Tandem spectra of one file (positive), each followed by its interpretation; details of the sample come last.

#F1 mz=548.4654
m/z 110.0599 (I 5) (C6H8NO+)
m/z 111.1162 (I 2)
m/z 153.9103 (I 2)
m/z 162.8373 (I 2)
m/z 252.2683 (I 11) (C17H34N+)
m/z 264.2680 (I 100) (C18H34N+)
m/z 269.1785 (I 2)
m/z 282.2781 (I 17) (C18H36NO+)
m/z 284.2910 (I 3)
m/z 305.1364 (I 5)
m/z 306.1408 (I 6)
m/z 341.3051 (I 5) (C21H41O3+)
m/z 530.5411 (I 4)
Interpretation: Best ion formula, uncertain: C34H62NO4+. This spectrum alone may not be enough to confirm it. tR 4779 s.

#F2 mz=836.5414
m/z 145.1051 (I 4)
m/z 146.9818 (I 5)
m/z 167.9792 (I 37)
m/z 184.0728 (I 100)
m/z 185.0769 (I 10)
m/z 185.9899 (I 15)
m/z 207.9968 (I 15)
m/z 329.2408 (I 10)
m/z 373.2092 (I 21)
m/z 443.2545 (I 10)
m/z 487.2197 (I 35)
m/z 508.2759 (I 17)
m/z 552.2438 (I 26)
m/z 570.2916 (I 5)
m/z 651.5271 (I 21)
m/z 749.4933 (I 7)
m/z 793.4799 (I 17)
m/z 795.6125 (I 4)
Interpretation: Best ion formula, uncertain: C46H79NO10P+. tR 4841 s.

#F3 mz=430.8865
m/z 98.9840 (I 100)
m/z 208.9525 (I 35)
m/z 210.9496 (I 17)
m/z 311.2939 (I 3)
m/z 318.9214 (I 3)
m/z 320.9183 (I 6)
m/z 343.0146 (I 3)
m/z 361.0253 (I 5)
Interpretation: Likely inorganic or metal-containing ion. tR 4814 s.

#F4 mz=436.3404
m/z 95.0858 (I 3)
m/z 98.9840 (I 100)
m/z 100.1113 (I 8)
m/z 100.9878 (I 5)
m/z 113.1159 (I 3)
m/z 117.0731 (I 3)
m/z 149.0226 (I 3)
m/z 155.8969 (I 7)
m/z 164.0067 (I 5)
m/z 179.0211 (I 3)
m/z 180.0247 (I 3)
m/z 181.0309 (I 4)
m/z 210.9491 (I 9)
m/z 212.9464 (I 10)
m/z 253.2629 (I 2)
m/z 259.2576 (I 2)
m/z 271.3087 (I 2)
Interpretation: Best ion formula, uncertain: C26H46NO4+. This scan alone may not settle the call. Much of the strong signal is not assigned to this ion. tR 4815 s.

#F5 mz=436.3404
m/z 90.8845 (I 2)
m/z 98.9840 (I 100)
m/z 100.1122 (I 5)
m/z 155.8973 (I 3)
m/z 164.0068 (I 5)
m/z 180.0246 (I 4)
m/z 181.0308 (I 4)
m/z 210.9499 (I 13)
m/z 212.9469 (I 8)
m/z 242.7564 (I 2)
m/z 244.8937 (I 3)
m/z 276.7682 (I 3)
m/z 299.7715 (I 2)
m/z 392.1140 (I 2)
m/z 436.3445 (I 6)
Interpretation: Best ion formula, uncertain: C26H46NO4+. This scan alone may not settle the call. Much of the strong signal is not assigned to this ion. tR 4882 s.

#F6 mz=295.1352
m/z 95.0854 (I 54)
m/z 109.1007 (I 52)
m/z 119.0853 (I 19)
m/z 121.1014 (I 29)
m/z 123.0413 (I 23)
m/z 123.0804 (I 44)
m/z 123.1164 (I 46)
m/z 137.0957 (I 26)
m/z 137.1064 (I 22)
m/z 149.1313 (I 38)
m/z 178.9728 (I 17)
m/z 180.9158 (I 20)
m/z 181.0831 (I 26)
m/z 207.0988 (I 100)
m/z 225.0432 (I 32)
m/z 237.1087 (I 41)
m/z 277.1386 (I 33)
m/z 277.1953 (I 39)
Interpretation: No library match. Formula: undetermined. Small ions: 137.1064 C8H13N2+, 137.0957 C9H13O+, 123.1164 C9H15+, 123.0804 C8H11O+, 121.1014 C9H13+, 119.0853 C9H11+, 109.1007 C8H13+, 95.0854 C7H11+. tR 4770 s.

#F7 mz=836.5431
m/z 167.9795 (I 22)
m/z 184.0729 (I 100) (C5H15NO4P+)
m/z 185.0767 (I 10)
m/z 185.9897 (I 12)
m/z 186.0757 (I 4)
m/z 207.9982 (I 6)
m/z 329.2421 (I 6)
m/z 341.3013 (I 5)
m/z 373.2115 (I 16) (C19H34O5P+)
m/z 418.1718 (I 3)
m/z 443.2545 (I 4) (C23H40O6P+)
m/z 487.2217 (I 21)
m/z 508.2750 (I 10)
m/z 552.2433 (I 18)
m/z 651.5285 (I 9)
m/z 736.8291 (I 3)
m/z 749.4946 (I 5)
m/z 793.4774 (I 10)
Interpretation: Best ion formula, uncertain: C46H79NO10P+. tR 4709 s.

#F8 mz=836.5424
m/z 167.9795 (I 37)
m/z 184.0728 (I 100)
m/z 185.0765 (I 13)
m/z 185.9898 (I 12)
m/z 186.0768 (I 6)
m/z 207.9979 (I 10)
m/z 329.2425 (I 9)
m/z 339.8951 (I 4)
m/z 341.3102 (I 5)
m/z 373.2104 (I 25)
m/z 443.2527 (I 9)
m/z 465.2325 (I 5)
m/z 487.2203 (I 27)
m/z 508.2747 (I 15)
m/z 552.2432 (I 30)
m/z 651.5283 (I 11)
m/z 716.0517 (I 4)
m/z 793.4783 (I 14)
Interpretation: Best ion formula, uncertain: C46H79NO10P+. tR 4775 s.

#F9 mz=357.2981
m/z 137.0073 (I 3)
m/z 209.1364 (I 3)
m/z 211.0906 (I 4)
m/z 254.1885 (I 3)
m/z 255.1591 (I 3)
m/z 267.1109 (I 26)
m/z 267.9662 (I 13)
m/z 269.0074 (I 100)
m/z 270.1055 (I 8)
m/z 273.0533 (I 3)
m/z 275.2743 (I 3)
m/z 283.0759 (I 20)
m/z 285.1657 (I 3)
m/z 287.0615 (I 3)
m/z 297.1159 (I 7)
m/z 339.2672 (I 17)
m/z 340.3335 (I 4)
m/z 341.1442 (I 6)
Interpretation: Best ion formula, uncertain: C21H41O4+. This scan alone may not settle the call. Much of the strong signal is not assigned to this ion. tR 4863 s.

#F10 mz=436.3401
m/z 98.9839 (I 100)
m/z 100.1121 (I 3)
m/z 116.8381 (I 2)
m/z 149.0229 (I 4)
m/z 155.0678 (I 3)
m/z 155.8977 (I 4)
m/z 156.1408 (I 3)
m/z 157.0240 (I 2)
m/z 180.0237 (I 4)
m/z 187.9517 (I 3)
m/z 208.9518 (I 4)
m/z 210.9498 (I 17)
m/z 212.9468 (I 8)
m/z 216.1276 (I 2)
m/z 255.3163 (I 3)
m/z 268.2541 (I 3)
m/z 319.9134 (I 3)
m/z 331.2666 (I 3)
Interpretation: Best ion formula, uncertain: C26H46NO4+. This scan alone may not settle the call. Much of the strong signal is not assigned to this ion. tR 4750 s.

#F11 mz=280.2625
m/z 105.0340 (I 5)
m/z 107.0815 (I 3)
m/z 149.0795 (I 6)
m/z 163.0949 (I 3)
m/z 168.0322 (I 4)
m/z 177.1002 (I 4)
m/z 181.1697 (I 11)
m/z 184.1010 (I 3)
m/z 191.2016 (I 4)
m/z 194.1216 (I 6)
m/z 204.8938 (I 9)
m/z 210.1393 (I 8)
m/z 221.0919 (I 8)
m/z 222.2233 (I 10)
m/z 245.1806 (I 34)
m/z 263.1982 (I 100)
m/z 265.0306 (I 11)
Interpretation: Ion formula C18H34NO+; adduct and structure open. This scan alone may not settle the call. Much of the strong signal is not assigned to this ion. tR 4880 s.

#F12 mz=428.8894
m/z 98.9840 (I 100)
m/z 149.0445 (I 12)
m/z 167.0548 (I 3)
m/z 208.9524 (I 60) (C3H8Cl2O4P+)
m/z 225.0428 (I 2)
m/z 318.9210 (I 12)
m/z 341.0167 (I 24)
m/z 359.0275 (I 46)
Interpretation: Likely Tris(1,3-dichloro-2-propyl) phosphate, O=P(OC(CCl)CCl)(OC(CCl)CCl)OC(CCl)CCl or a close isomer (C9H15Cl6O4P, [M+H]+). Likely class: Organic phosphoric acids and derivatives. tR 4877 s.
Possible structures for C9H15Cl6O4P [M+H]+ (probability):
Tris(1,3-dichloro-2-propyl) phosphate, O=P(OC(CCl)CCl)(OC(CCl)CCl)OC(CCl)CCl (0.49)
other (0.51)

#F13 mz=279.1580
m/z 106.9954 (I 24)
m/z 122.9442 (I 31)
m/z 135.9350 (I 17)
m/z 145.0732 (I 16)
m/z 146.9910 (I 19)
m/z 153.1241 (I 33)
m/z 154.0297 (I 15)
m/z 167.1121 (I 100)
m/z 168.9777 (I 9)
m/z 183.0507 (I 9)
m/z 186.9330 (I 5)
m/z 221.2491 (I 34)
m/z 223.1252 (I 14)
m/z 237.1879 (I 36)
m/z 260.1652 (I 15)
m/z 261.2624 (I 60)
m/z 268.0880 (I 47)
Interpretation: Ion formula C16H23O4+; adduct and structure open. This scan alone may not settle the call. Much of the strong signal is not assigned to this ion. tR 4685 s.

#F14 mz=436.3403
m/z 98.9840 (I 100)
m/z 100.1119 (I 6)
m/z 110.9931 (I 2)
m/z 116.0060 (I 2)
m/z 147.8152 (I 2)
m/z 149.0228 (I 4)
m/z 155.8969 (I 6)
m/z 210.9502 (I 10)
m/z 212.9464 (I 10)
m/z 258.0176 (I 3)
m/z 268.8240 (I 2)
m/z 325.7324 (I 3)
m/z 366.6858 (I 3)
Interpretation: Best ion formula, uncertain: C26H46NO4+. This scan alone may not settle the call. Much of the strong signal is not assigned to this ion. tR 4680 s.

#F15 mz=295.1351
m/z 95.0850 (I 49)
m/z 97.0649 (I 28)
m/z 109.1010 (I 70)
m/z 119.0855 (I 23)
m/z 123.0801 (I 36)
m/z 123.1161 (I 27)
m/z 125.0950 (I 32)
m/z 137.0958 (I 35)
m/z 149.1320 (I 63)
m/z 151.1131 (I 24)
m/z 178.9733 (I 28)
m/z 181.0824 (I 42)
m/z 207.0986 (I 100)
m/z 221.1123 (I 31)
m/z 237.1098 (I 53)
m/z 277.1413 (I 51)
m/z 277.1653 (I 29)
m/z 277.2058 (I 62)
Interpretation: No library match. Formula: undetermined. Small ions: 149.1320 C11H17+, 137.0958 C9H13O+, 123.1161 C9H15+, 123.0801 C8H11O+, 119.0855 C9H11+, 109.1010 C8H13+, 97.0649 C6H9O+, 95.0850 C7H11+. tR 4845 s.

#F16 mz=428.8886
m/z 98.9840 (I 100)
m/z 149.0445 (I 14)
m/z 167.0551 (I 4)
m/z 208.9525 (I 57) (C3H8Cl2O4P+)
m/z 225.0421 (I 2)
m/z 318.9210 (I 11)
m/z 341.0168 (I 25)
m/z 359.0276 (I 44)
Interpretation: Likely Tris(1,3-dichloro-2-propyl) phosphate, O=P(OC(CCl)CCl)(OC(CCl)CCl)OC(CCl)CCl or a close isomer (C9H15Cl6O4P, [M+H]+). Likely class: Organic phosphoric acids and derivatives. tR 4810 s.
Possible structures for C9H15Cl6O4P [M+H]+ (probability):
Tris(1,3-dichloro-2-propyl) phosphate, O=P(OC(CCl)CCl)(OC(CCl)CCl)OC(CCl)CCl (0.49)
other (0.51)

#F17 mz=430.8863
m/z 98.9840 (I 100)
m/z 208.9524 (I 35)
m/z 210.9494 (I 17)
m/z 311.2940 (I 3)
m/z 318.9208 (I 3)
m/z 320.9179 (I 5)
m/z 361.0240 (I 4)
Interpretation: Likely inorganic or metal-containing ion. tR 4681 s.

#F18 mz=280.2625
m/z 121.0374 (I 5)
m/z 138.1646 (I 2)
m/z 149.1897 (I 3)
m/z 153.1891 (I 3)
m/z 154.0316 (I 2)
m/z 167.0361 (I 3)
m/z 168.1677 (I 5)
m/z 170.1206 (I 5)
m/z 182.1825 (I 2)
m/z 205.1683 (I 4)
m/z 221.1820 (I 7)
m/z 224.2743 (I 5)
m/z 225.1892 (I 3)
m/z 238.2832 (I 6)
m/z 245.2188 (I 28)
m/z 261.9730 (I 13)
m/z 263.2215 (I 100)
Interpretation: Ion formula C18H34NO+; adduct and structure open. This scan alone may not settle the call. Much of the strong signal is not assigned to this ion. tR 4747 s.

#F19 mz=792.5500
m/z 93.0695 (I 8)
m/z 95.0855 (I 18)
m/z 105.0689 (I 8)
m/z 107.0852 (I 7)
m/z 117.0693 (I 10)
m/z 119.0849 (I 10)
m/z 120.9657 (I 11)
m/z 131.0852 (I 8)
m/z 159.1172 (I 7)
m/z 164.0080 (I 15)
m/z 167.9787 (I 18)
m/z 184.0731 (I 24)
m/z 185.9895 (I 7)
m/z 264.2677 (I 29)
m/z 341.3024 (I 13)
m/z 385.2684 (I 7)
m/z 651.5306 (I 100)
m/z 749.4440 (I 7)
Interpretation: Ion formula C45H79NO8P+; adduct and structure open. tR 4850 s.

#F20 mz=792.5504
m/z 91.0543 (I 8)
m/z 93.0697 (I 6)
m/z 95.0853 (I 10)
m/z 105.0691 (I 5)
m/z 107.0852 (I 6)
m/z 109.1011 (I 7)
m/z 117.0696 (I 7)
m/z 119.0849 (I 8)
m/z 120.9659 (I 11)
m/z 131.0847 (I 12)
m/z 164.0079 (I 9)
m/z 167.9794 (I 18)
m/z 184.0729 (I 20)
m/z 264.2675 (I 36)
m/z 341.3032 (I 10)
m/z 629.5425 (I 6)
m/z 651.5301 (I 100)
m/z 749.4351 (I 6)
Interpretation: Ion formula C45H79NO8P+; adduct and structure open. tR 4716 s.

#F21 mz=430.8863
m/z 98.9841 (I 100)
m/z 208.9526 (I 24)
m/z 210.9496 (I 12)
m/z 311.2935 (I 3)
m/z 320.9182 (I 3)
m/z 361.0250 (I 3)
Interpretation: Likely inorganic or metal-containing ion. tR 4883 s.

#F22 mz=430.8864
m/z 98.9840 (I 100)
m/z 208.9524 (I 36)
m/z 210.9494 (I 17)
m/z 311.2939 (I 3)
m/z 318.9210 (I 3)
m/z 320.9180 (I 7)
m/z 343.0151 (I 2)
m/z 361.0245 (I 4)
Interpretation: Likely inorganic or metal-containing ion. tR 4747 s.

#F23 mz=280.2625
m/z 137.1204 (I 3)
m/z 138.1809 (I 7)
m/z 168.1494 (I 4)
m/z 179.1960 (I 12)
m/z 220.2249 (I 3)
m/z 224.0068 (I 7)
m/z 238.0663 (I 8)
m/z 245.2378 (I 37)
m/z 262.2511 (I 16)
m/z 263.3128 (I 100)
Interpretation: Ion formula C18H34NO+; adduct and structure open. This scan alone may not settle the call. Much of the strong signal is not assigned to this ion. tR 4818 s.

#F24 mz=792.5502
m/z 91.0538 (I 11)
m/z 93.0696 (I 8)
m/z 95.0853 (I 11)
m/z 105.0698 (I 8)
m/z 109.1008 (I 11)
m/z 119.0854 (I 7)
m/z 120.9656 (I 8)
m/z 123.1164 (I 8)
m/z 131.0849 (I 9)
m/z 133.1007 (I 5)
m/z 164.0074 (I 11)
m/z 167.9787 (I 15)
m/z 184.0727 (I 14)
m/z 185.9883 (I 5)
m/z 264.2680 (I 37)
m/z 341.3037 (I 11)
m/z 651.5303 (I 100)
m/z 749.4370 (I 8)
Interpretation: Ion formula C45H79NO8P+; adduct and structure open. tR 4783 s.

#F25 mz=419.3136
m/z 106.9744 (I 7)
m/z 137.0579 (I 14)
m/z 149.0229 (I 100) (C8H5O3+)
m/z 152.1335 (I 7)
m/z 160.1142 (I 7)
m/z 198.7910 (I 8)
m/z 211.0933 (I 14)
m/z 221.1745 (I 7) (C11H25O4+)
m/z 265.0174 (I 8)
m/z 271.1135 (I 15)
m/z 296.8145 (I 7)
m/z 360.8368 (I 14)
m/z 380.4216 (I 8)
m/z 417.4137 (I 7)
Interpretation: Best ion formula, uncertain: C26H43O4+. Likely class: Benzene and substituted derivatives. tR 4827 s.

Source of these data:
Organism or sample type: Mus musculus
Acquired on: LTQ Orbitrap Velos
Method: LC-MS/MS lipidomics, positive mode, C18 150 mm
Strain: C57BL/6J
Treatment: mock (PBS)
Time: 2 days
Extract: MPLEx chloroform/methanol, lipid phase
Material: brain cortex
Title: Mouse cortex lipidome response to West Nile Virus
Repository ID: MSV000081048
